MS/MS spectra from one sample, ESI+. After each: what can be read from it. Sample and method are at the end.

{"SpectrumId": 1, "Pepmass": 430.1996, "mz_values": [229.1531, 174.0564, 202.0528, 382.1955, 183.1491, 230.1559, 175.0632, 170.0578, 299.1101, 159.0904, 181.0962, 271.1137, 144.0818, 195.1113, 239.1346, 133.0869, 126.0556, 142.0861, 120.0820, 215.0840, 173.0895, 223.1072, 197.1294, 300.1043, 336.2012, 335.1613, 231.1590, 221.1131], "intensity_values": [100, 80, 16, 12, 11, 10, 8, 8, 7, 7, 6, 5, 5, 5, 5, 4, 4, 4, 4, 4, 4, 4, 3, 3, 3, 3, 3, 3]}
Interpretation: Likely formula C19H31N3O6S ([M+H]+, ion C19H32N3O6S+). Likely class: Carboxylic acids and derivatives. It comes off at 6.3 min.

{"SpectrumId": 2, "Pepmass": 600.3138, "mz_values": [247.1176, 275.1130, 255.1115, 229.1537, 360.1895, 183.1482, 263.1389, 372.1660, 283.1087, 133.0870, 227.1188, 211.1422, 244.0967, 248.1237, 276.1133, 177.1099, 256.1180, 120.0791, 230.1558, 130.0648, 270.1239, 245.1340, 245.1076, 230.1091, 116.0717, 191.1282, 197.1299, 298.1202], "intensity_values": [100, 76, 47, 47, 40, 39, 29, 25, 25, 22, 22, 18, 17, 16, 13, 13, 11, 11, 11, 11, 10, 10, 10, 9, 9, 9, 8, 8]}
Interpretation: Best ion formula, uncertain: C29H42N7O7+. It comes off at 6.3 min.

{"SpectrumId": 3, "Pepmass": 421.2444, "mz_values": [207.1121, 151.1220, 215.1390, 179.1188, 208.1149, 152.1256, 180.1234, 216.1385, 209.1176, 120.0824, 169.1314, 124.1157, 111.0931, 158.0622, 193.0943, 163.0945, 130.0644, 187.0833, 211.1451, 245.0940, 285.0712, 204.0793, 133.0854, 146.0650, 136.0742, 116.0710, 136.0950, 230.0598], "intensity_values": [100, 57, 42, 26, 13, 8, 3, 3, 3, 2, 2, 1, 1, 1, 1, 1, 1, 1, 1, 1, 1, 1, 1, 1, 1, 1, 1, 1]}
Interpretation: Likely formula C21H32N4O5 ([M+H]+, ion C21H33N4O5+). Likely class: Carboxylic acids and derivatives. It comes off at 6.3 min.

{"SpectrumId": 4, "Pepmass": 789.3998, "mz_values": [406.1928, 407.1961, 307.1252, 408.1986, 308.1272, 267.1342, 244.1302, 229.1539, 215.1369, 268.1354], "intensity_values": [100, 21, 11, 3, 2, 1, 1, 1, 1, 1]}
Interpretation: Best ion formula, uncertain: C36H58N6NaO12+. It comes off at 6.4 min.

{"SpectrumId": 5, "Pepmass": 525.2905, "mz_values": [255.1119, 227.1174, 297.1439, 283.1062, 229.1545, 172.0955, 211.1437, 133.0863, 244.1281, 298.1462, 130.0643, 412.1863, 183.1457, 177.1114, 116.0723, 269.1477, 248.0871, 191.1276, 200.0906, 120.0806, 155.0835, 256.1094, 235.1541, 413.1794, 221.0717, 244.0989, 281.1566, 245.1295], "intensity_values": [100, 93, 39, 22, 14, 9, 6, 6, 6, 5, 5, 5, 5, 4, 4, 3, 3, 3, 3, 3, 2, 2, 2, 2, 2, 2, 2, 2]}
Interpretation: Best ion formula, uncertain: C25H41N4O8+. It comes off at 6.5 min.

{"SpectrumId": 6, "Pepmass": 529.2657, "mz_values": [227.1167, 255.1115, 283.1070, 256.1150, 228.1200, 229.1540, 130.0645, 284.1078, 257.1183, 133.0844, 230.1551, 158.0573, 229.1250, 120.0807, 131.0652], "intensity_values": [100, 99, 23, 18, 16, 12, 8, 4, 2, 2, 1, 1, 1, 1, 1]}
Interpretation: Best ion formula, uncertain: C27H37N4O7+. This ion alone may not settle the call. It comes off at 6.5 min.

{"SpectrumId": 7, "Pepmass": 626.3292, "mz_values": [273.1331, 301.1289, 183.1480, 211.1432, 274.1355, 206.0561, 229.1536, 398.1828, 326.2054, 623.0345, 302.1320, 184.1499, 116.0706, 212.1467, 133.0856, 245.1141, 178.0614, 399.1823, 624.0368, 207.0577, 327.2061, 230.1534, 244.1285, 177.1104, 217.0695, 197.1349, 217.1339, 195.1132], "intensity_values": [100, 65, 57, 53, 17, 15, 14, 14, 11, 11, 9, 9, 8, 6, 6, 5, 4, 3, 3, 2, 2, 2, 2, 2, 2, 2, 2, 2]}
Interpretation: Likely formula C31H43N7O7 ([M+H]+, ion C31H44N7O7+). It comes off at 6.5 min.

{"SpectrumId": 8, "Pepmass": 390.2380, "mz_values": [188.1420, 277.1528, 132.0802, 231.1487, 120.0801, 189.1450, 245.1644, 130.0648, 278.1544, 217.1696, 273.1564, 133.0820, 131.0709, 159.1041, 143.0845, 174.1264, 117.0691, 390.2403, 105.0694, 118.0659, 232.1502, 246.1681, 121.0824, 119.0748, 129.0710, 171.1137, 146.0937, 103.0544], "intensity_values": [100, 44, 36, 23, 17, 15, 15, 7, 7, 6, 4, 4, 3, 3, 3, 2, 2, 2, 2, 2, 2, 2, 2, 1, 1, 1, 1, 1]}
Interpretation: Best ion formula, uncertain: C21H32N3O4+. It comes off at 6.6 min.

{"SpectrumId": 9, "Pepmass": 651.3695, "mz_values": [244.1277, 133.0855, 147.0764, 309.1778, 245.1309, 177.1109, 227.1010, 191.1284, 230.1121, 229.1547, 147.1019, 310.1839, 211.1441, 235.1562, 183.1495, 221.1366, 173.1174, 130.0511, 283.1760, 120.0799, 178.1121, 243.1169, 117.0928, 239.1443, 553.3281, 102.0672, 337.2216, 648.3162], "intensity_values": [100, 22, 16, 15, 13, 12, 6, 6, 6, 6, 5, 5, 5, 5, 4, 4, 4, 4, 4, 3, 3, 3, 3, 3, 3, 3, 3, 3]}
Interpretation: Best ion formula, uncertain: C31H51N6O9+. A better scan would help confirm this. It comes off at 6.7 min.

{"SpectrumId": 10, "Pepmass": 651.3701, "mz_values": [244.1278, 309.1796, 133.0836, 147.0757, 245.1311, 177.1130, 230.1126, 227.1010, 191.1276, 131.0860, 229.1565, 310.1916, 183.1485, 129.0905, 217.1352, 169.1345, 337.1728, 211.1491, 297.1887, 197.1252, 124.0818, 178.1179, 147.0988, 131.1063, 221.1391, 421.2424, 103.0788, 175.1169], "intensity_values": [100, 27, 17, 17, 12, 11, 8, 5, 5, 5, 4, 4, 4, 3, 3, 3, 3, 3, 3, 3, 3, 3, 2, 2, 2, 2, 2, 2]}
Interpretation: Best ion formula, uncertain: C31H51N6O9+. A better scan would help confirm this. It comes off at 6.7 min.

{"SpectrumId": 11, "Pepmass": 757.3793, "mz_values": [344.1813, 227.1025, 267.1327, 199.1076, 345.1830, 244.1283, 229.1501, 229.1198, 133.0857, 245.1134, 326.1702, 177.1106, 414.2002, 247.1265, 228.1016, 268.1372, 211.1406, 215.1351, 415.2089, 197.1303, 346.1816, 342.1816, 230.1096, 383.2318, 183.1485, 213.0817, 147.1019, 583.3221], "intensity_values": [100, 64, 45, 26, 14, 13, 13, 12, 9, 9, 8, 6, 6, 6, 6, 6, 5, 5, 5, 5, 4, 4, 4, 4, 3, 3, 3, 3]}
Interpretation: Best ion formula, uncertain: C37H53N6O11+. It comes off at 6.8 min.

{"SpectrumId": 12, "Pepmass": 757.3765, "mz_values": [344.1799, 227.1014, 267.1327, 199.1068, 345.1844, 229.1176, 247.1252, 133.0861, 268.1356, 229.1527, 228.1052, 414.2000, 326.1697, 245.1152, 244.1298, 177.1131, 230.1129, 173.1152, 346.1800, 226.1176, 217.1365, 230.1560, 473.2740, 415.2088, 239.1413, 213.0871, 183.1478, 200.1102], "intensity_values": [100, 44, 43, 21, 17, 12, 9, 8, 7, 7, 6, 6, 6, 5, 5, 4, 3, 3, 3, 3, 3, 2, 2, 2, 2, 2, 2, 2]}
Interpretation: Best ion formula, uncertain: C37H53N6O11+. It comes off at 6.8 min.

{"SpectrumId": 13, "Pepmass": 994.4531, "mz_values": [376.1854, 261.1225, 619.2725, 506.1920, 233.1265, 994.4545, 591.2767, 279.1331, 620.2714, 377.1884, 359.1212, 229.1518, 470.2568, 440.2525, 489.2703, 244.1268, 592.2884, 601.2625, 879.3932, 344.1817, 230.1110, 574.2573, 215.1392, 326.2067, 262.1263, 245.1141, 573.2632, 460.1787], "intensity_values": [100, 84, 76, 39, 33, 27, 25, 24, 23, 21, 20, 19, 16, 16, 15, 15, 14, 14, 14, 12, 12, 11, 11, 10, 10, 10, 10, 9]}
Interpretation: Best ion formula, uncertain: C47H64N9O15+. It comes off at 6.8 min.

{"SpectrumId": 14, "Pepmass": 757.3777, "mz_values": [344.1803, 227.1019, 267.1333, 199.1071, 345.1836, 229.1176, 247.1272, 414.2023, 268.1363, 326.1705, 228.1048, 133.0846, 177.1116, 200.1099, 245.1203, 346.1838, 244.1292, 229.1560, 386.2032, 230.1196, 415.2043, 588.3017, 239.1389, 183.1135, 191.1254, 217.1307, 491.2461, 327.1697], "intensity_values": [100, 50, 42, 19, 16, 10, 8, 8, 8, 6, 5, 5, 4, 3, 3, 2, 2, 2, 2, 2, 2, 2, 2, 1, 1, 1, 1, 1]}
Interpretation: Best ion formula, uncertain: C37H53N6O11+. It comes off at 6.8 min.

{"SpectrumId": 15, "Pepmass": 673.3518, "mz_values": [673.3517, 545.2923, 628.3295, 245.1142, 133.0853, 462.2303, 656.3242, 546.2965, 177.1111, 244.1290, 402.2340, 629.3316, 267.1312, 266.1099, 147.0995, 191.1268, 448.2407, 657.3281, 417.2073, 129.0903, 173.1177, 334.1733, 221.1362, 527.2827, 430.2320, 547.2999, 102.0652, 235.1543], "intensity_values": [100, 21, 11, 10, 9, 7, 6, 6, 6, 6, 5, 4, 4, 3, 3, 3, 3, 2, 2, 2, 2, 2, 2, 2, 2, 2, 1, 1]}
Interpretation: Likely formula C31H50N6O9 ([M+Na]+, ion C31H50N6NaO9+). It comes off at 6.9 min.

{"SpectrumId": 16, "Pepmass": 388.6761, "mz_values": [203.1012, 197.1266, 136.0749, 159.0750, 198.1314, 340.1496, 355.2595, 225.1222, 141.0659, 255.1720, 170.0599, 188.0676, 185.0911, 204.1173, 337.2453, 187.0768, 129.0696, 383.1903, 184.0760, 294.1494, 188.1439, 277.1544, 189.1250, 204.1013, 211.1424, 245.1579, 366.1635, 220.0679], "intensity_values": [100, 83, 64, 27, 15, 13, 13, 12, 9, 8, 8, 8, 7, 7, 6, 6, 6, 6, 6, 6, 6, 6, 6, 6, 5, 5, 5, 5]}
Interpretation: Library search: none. No formula scored well. Small ions: 159.0750 C6H11N2O3+, 129.0696 C10H9+. It comes off at 7.0 min.

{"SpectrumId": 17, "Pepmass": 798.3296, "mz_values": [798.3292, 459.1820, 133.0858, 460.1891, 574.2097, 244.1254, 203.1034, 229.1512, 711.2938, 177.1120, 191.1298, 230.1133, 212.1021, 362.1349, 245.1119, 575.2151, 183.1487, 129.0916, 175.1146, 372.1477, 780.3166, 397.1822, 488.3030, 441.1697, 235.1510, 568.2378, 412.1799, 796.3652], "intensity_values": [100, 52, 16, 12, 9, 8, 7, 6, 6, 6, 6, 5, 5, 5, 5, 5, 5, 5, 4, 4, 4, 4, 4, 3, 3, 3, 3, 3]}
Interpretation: Best ion formula, uncertain: C35H49N7NaO13+. This ion alone may not settle the call. It comes off at 7.1 min.

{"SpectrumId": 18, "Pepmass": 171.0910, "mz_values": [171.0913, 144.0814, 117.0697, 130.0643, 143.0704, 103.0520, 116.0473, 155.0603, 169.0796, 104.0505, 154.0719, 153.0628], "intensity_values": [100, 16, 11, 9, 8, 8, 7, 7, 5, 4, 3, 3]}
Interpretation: Composition C11H11N2+; not identified further. A better scan would help confirm this. It comes off at 7.1 min.

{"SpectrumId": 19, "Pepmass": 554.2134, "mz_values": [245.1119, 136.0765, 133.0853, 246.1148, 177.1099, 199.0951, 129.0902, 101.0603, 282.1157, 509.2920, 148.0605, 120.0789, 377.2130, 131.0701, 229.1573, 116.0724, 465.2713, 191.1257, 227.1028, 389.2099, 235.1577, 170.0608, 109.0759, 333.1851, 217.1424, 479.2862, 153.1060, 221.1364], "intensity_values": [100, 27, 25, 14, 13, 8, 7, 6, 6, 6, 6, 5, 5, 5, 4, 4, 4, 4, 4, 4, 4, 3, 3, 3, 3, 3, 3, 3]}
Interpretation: Likely formula C28H31N3O9 ([M+H]+, ion C28H32N3O9+). It comes off at 7.1 min.

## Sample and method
Species: Staphylococcus aureus
Mass spectrometer: maXis
Treatment: monoculture
Material: culture supernatant XAD16 extract
Strain: JE2
Method: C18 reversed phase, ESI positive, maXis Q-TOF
Setting: anaerobic culture
Medium: BHI liquid medium
Project: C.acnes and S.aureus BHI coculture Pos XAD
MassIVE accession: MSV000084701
